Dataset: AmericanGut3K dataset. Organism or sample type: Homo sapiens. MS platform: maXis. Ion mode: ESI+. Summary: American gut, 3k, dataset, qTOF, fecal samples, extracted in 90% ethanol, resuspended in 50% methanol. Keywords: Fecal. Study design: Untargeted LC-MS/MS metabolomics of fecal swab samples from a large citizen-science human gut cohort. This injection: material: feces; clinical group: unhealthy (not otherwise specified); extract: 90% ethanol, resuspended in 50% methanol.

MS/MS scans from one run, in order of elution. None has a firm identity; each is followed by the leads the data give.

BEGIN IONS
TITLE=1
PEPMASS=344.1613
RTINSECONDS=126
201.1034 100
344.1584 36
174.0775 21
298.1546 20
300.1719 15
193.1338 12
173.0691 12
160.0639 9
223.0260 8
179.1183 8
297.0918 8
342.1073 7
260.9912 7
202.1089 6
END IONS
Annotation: The ion is C18H22N3O4+. This scan alone may not settle the call.

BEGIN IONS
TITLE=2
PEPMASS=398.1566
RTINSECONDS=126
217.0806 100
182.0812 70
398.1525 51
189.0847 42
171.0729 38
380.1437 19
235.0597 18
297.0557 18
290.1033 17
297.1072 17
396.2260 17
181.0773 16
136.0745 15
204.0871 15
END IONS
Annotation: Best ion formula, uncertain: C17H24N3O8+. (p = 0.57).
Possible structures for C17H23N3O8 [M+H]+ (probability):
- Thr-Asp-Tyr, CC(O)C(N)C(=O)NC(CC(=O)O)C(=O)NC(Cc1ccc(O)cc1)C(=O)O 0.19
- Ser-Glu-Tyr, NC(CO)C(=O)NC(CCC(=O)O)C(=O)NC(Cc1ccc(O)cc1)C(=O)O 0.11
- Glu-Ser-Tyr, NC(CCC(=O)O)C(=O)NC(CO)C(=O)NC(Cc1ccc(O)cc1)C(=O)O 0.07
- none of these 0.63
Peak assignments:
- 398.1525 C17H24N3O8+ (precursor)
- 380.1437 C17H22N3O7+ (loss of H2O)
- 297.1072 C13H17N2O6+
- 235.0597 C12H11O5+
- 217.0806 C8H13N2O5+
- 204.0871 C8H14NO5+
- 182.0812 C9H12NO3+
- 136.0745 C8H10NO+

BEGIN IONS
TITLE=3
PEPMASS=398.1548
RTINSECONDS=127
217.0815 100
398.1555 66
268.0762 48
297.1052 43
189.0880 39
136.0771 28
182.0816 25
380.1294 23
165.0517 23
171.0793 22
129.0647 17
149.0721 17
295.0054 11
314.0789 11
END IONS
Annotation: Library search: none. No formula scored well. Fragments with one fitting formula: 129.0647 C5H9N2O2+.

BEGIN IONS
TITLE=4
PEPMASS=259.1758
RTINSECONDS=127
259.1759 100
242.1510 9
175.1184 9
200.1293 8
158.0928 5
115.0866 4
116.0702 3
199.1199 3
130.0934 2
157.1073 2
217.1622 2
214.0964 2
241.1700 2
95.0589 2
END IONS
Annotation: Best ion formula, uncertain: C11H23N4O3+.

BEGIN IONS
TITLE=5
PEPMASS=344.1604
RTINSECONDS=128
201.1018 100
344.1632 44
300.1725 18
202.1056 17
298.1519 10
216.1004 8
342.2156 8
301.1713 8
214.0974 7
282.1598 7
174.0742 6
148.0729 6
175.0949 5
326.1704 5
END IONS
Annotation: Ion C18H22N3O4+, likely [M+H]+ of C18H21N3O4; structure open. (p = 0.83).
Peak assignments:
- 344.1632 C18H22N3O4+ (precursor)
- 282.1598 C17H20N3O+ (loss of CH2O3)
- 216.1004 C13H14NO2+
- 214.0974 C12H12N3O+
- 201.1018 C12H13N2O+

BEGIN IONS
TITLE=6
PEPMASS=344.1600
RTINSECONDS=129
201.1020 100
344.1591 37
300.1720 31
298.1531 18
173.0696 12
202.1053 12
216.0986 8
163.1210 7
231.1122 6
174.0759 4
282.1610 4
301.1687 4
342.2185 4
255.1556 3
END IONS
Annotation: Ion C18H22N3O4+, likely [M+H]+ of C18H21N3O4; structure open. (p = 0.84).
Possible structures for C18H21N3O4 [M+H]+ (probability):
- CC1COc2c(N3CCN(C)CC3)ccc3c(=O)c(C(=O)O)cn1c23 0.13
- none of these 0.87
Peak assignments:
- 344.1591 C18H22N3O4+ (precursor)
- 298.1531 C17H20N3O2+ (loss of CH2O2)
- 231.1122 C13H15N2O2+
- 201.1020 C12H13N2O+
- 173.0696 C10H9N2O+

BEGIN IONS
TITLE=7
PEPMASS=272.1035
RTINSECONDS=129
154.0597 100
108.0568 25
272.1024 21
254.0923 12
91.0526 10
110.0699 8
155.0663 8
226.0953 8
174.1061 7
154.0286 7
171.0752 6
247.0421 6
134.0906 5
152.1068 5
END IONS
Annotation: Best ion formula, uncertain: C14H14N3O3+. (p = 0.59).
Peak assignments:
- 272.1024 C14H14N3O3+ (precursor)
- 254.0923 C14H12N3O2+ (loss of H2O)
- 154.0597 C6H8N3O2+
- 108.0568 C7H8O+•

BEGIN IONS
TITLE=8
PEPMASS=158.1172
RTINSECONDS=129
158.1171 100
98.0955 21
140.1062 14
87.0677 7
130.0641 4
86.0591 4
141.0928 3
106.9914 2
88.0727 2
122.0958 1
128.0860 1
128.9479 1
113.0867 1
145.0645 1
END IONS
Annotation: Ion C8H16NO2+, likely [M+H]+ of C8H15NO2; structure open. This scan alone may not settle the call. (p = 0.80).
Peak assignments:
- 158.1171 C8H16NO2+ (precursor)
- 140.1062 C8H14NO+ (loss of H2O)
- 122.0958 C8H12N+ (loss of 2 H2O)
- 98.0955 C6H12N+ (loss of C2H4O2)
- 86.0591 C4H8NO+ (loss of C4H8O)
